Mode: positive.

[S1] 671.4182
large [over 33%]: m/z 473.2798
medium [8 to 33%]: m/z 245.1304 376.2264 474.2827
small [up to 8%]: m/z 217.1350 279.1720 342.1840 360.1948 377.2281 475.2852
Composition C35H55N6O7+; not identified further. Elutes at 4.5 min.

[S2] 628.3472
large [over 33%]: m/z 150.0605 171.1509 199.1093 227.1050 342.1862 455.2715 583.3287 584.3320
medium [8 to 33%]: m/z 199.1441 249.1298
No confident formula. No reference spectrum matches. Elutes at 4.7 min.

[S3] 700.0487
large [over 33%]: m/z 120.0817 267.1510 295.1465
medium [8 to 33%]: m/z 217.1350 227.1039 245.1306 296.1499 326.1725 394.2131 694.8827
No confident formula. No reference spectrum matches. Elutes at 4.7 min.

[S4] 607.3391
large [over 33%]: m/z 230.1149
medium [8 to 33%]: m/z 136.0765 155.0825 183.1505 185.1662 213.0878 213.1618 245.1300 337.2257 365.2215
Fragments with one fitting formula: 136.0765 C8H10NO+. Possible markers: 136.0765 (tyrosine immonium). No confident formula. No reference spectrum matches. Elutes at 4.5 min.

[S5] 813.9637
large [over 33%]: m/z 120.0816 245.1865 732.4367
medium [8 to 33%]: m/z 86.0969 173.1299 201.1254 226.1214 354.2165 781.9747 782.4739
Fragments with one fitting formula: 120.0816 C8H10N+, 86.0969 C5H12N+. Possible markers: 120.0816 (phenylalanine immonium), 86.0969 (leucine or isoleucine immonium). No confident formula. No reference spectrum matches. Elutes at 4.6 min.

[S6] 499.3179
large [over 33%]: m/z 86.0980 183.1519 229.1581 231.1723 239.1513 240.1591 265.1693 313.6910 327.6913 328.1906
No confident formula. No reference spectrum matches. Elutes at 4.6 min.

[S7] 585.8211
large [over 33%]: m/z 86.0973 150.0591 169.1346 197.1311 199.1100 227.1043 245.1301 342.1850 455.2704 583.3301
Fragments with one fitting formula: 86.0973 C5H12N+. Possible markers: 86.0973 (leucine or isoleucine immonium). No confident formula. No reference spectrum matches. Elutes at 4.7 min.

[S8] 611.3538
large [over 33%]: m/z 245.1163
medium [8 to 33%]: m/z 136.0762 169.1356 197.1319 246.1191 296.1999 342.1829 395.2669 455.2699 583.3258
Fragments with one fitting formula: 136.0762 C8H10NO+. No confident formula. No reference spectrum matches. Elutes at 4.7 min.

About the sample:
Source given for the study: food fermentation metagenome
Acquired on: maXis
Preparation in this study: Standard ethanol extraction; C18 reversed-phase UHPLC on a Bruker maXis Impact, positive polarity LC-MS/MS.
Extract: ethanol
Material: pecorino cheese
Method: C18 RP-UHPLC, positive, maXis Impact
Food category: Cheese_sheep_hard
Data set: GFOP - Food - Plate7 cheese
Accession: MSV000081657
